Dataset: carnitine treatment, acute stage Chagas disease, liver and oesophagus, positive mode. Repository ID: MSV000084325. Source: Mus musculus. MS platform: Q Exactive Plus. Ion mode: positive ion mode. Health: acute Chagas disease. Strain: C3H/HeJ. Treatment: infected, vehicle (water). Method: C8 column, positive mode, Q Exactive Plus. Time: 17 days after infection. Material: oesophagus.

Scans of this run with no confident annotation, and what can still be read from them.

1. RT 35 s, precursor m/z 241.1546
INTENSE: [241.1540 [precursor]]
MODERATE: [127.0503 [C5H7N2O2+], 84.0811 [C5H10N+], 72.0813 [C4H10N+], 70.0657 [C4H8N+], 58.0658 [C3H8N+]]
FAINT: [196.0970 [C10H14NO3+ (C2H7N lost)], 172.9519, 164.0700 [C9H10NO2+ (C3H11NO lost)], 128.1071 [C7H14NO+], 127.0393 [C6H7O3+], 120.0808 [C8H10N+], 109.0762 [C6H9N2+], 109.0286 [C6H5O2+], 98.9845, 97.0287 [C5H5O2+], 95.0859 [C7H11+], 86.0969 [C5H12N+], 85.0288 [C4H5O2+], 84.0449 [C4H6NO+], 82.0655 [C5H8N+], 81.0704 [C6H9+], 81.0339 [C5H5O+], 69.0704 [C5H9+], 69.0341 [C4H5O+], 67.0548 [C5H7+], 57.0706 [C4H9+], 55.0549 [C4H7+]]
-> Ion formula probably C12H21N2O3+. Confidence 0.71.
Possible structures for C12H17NO3 [M+NH4]+ (probability): 36% Ethamivan, CCN(CC)C(=O)c1ccc(O)c(OC)c1 | 64% none of these

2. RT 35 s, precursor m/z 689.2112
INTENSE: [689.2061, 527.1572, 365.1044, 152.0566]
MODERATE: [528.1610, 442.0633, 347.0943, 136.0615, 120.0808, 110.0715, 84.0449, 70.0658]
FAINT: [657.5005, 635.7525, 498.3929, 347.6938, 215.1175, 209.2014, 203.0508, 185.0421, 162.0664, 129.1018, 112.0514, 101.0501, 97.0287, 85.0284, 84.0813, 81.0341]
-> By mass alone: 120.0808 C8H10N+, 110.0715 C5H8N3+, 97.0287 C5H5O2+, 84.0813 C5H10N+, 84.0449 C4H6NO+, 81.0341 C5H5O+, 70.0658 C4H8N+. No formula scored well. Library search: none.

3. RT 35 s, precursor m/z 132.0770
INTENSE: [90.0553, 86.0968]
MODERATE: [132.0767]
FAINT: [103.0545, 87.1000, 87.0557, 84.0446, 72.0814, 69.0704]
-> Composition C4H10N3O2+; not identified further. Much of the strong signal is not assigned to this ion.
